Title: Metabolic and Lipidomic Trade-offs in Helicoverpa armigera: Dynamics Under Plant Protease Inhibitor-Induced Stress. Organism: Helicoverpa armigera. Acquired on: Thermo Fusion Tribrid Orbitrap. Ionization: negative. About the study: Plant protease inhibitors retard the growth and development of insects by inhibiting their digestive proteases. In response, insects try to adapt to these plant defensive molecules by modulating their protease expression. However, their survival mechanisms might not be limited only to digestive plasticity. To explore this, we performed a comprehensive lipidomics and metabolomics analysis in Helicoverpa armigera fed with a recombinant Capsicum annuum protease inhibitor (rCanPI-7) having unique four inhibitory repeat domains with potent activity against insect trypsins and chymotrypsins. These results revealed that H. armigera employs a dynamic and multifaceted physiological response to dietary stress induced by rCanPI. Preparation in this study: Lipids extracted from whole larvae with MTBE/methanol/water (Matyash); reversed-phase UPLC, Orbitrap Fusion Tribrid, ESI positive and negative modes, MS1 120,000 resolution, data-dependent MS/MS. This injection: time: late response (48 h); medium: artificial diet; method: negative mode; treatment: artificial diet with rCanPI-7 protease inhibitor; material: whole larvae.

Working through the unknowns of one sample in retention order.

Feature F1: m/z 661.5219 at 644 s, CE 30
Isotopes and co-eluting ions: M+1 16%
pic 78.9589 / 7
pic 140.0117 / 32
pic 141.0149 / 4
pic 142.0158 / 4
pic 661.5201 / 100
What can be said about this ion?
Likely the lipid PE-Cer 34:1;O2 (C36H73N2O6P, [M-H]-). What was isolated is the M+2 isotope of that ion.

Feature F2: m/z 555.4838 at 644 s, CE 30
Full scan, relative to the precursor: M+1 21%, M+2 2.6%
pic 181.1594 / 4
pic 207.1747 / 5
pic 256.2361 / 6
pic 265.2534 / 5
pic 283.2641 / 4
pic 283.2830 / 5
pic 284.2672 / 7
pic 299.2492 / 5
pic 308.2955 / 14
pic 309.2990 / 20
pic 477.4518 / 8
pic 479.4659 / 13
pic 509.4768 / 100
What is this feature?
Ion formula C33H64NO5-; adduct and structure open. What was isolated is the M+1 isotope of that ion.

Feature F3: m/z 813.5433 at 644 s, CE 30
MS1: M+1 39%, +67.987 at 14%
pic 112.9855 / 100 <C2H2NaO4->
pic 168.0436 / 4
pic 207.9908 / 4
pic 229.1992 / 4
pic 279.2342 / 11 <C18H31O2->
pic 363.3808 / 4
pic 364.1199 / 5
pic 490.4613 / 5
pic 685.5299 / 18
What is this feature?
Ion formula probably C41H79N2NaO10P-. Another ion of the same compound would help confirm this.

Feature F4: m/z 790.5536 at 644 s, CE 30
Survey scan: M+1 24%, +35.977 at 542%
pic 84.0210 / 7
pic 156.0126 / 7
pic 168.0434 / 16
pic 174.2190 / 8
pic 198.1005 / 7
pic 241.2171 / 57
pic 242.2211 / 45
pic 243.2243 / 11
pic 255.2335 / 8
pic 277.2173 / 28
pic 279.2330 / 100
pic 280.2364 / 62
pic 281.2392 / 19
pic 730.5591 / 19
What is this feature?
Ion formula probably C42H79NO10P-.

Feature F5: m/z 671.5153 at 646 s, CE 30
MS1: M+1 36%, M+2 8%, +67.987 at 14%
pic 78.9588 / 14 <O3P->
pic 86.0624 / 3
pic 140.0117 / 47 <C2H7NO4P->
pic 152.9955 / 9 <C3H6O5P->
pic 255.2333 / 20 <C16H31O2->
pic 279.2331 / 7 <C18H31O2->
pic 300.7391 / 2
pic 391.2259 / 4 <C19H36O6P->
pic 406.3899 / 2
pic 409.2361 / 3
pic 671.5138 / 100 <C37H72N2O6P- precursor>
What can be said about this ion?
Likely formula C37H73N2O6P ([M-H]-, ion C37H72N2O6P-).

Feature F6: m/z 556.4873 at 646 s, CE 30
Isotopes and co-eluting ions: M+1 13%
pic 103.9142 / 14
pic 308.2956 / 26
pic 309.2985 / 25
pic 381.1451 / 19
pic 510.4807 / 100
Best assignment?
Candidate ion formulas, none certain: C35H62N3O2- (score 0.14, explains 54%). Losses from the precursor: CH2O2 to 510.4807.

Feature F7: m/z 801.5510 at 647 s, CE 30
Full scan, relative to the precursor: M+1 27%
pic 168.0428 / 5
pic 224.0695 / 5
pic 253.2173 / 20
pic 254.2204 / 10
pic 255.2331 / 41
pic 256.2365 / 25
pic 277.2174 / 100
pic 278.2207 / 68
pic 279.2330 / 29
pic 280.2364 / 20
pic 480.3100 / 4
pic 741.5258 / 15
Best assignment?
Lipid PC 34:3 (C42H78NO8P, [M+HCOO]-); chains and positions are not fixed. What was isolated is the M+1 isotope of that ion.

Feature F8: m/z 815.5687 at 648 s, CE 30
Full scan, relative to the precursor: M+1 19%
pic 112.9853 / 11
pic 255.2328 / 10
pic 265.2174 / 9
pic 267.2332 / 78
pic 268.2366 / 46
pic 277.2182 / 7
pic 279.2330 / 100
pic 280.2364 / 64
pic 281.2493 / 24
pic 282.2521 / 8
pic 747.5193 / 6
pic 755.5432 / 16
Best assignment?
Ion formula probably C44H81NO10P-.

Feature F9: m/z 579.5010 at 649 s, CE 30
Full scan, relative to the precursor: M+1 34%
pic 195.1388 / 7 <C12H19O2->
pic 277.2176 / 7 <C18H29O2->
pic 281.2487 / 100 <C18H33O2->
pic 283.2644 / 71 <C18H35O2->
pic 295.2279 / 77 <C18H31O3->
pic 297.2437 / 98 <C18H33O3->
pic 313.2388 / 14 <C18H33O4->
pic 315.2542 / 14 <C18H35O4->
pic 579.4987 / 5 <C36H67O5- precursor>
Best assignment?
Ion formula probably C36H67O5-. Likely class: Fatty Acyls.

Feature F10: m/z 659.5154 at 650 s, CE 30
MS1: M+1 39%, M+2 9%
pic 78.9589 / 2 <O3P->
pic 140.0118 / 38 <C2H7NO4P->
pic 659.5141 / 100 <C36H72N2O6P- precursor>
Annotation?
Likely the lipid PE-Cer 34:1;O2 (C36H73N2O6P, [M-H]-).

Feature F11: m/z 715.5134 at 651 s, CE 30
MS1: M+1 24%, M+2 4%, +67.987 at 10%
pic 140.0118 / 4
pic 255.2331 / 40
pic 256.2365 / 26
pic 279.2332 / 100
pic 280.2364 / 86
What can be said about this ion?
Likely the lipid PE 34:2 (C39H74NO8P, [M-H]-). What was isolated is the M+1 isotope of that ion.

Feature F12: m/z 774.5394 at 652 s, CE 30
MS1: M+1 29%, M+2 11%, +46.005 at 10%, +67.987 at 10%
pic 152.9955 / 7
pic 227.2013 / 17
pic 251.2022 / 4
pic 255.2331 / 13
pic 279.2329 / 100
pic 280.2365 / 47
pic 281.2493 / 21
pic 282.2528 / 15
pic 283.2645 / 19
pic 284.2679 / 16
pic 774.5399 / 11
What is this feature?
Ion formula probably C42H78O10P-.

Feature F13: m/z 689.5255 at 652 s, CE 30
pic 78.9586 / 12 <O3P->
pic 127.0510 / 11 <C5H7N2O2->
pic 140.0117 / 60 <C2H7NO4P->
pic 145.0615 / 9 <C5H9N2O3->
pic 227.2009 / 13 <C14H27O2->
pic 228.2049 / 6
pic 253.2175 / 100 <C16H29O2->
pic 254.2207 / 70
pic 255.2330 / 36 <C16H31O2->
pic 256.2367 / 25
pic 281.2482 / 20 <C18H33O2->
pic 282.2518 / 17
pic 283.2643 / 9 <C18H35O2->
pic 689.5258 / 66 <C37H74N2O7P- precursor>
Best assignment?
Ion formula probably C37H74N2O7P-. The spectrum may be mixed.

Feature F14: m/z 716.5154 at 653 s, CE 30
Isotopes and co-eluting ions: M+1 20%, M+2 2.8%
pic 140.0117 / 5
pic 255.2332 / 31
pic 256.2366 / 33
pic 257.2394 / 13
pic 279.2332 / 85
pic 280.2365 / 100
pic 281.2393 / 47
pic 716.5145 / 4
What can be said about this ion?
Ion formula probably C39H73NO8P-. What was isolated is the M+2 isotope of that ion.

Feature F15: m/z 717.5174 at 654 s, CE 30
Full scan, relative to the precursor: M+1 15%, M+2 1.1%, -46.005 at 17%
pic 255.2332 / 24 <C16H31O2->
pic 256.2366 / 32
pic 257.2394 / 19
pic 258.2422 / 6
pic 279.2331 / 64 <C18H31O2->
pic 280.2365 / 100
pic 281.2393 / 62
pic 282.2420 / 23
pic 717.5164 / 4 <C38H74N2O8P- precursor>
Identity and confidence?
Ion formula probably C38H74N2O8P-. Another ion of the same compound would help confirm this.

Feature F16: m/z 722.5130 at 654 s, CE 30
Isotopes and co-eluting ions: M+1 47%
pic 277.2173 / 100 <C18H29O2->
pic 279.2330 / 40 <C18H31O2->
pic 462.2990 / 10 <C23H45NO6P->
Best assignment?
Likely the lipid PE O-36:5 (C41H74NO7P, [M-H]-).

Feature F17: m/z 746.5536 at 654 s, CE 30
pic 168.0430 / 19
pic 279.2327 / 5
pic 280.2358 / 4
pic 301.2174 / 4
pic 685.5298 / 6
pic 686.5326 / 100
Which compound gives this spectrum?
Likely the lipid SM 34:2;O2 (C39H77N2O6P, [M+HCOO]-). What was isolated is the M+1 isotope of that ion.

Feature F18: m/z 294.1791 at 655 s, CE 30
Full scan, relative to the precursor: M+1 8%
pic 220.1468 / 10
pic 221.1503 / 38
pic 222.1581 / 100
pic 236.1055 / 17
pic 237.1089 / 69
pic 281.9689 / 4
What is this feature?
Ion formula C17H25O4-; adduct and structure open. What was isolated is the M+1 isotope of that ion.

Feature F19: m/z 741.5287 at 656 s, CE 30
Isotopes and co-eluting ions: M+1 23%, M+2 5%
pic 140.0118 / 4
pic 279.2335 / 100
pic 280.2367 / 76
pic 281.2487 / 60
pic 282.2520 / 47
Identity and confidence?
Lipid PE 36:3 (C41H76NO8P, [M-H]-); chains and positions are not fixed. What was isolated is the M+1 isotope of that ion.

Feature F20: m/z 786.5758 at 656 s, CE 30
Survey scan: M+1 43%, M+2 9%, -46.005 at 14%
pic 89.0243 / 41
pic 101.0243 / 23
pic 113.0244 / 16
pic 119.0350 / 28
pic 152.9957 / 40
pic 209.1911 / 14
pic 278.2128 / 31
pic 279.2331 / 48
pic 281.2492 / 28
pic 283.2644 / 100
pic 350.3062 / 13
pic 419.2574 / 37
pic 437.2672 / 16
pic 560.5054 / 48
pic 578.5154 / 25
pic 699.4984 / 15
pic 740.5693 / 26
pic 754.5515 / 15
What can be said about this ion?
Losses from the precursor: CH4O to 754.5515, CH2O2 to 740.5693.

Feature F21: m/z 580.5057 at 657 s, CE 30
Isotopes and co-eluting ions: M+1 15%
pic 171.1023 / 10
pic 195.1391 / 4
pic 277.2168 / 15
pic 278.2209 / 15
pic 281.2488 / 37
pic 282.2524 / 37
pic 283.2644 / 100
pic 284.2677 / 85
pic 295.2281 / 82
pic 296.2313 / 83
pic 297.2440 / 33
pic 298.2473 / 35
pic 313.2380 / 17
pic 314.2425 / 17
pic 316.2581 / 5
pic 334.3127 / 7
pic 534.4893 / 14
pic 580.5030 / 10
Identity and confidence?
Ion formula probably C36H67O5-. What was isolated is the M+1 isotope of that ion.

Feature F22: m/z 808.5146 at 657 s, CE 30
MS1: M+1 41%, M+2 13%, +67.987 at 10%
pic 279.2331 / 100 <C18H31O2->
pic 281.2486 / 58 <C18H33O2->
pic 478.2945 / 4
pic 740.5242 / 7
What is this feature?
Likely the lipid PE 36:3 (C41H76NO8P, [M-H+HCOONa]-). Another ion of the same compound would help confirm this.

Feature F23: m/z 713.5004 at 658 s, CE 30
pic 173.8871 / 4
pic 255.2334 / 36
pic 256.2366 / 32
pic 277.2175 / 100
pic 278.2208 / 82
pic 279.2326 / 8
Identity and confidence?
Likely the lipid PE 34:3 (C39H72NO8P, [M-H]-). What was isolated is the M+1 isotope of that ion.

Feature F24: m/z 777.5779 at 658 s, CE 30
pic 78.9589 / 8 <O3P->
pic 168.0431 / 50 <C4H11NO4P->
pic 227.2018 / 26 <C14H27O2->
pic 228.2054 / 10
pic 253.2174 / 74 <C16H29O2->
pic 254.2207 / 44
pic 255.2332 / 39 <C16H31O2->
pic 256.2366 / 24
pic 279.2335 / 13 <C18H31O2->
pic 281.2487 / 32 <C18H33O2->
pic 282.2521 / 25
pic 717.5569 / 100 <C39H78N2O7P->
Identity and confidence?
A weak lead: SM 35:1;O3, C40H81N2O7P, [M+HCOO]-. The spectrum may be mixed.

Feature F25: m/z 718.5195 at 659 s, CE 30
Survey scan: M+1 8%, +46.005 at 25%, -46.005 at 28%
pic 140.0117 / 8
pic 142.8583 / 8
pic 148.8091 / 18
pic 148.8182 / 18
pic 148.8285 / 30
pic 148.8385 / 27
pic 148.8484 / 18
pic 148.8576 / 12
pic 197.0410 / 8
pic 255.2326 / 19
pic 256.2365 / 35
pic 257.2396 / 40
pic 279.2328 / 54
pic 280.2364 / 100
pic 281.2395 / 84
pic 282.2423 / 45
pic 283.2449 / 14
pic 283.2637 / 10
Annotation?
Ion formula C42H73NO6P-; adduct and structure open. Another ion of the same compound would help confirm this.
